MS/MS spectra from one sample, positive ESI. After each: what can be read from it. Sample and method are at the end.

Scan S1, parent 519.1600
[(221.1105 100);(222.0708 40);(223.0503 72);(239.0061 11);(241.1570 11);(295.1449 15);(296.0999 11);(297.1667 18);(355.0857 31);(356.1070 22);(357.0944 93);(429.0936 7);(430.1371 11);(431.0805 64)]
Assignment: Likely siloxane background ion. A better scan would help confirm this. Estimated probability 0.93. tR 930 s.

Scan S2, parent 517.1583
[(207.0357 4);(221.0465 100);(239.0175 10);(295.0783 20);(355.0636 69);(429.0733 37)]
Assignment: Likely siloxane background ion. A better scan would help confirm this. Estimated probability 0.93. tR 933 s.

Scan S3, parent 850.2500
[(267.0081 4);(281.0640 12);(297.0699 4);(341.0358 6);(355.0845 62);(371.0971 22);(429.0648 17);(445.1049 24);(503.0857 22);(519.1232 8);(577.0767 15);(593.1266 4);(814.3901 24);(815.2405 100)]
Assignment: Likely siloxane background ion. A better scan would help confirm this. Estimated probability 0.93. tR 937 s.

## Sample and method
Acquired on: LTQ Velos ETD
Run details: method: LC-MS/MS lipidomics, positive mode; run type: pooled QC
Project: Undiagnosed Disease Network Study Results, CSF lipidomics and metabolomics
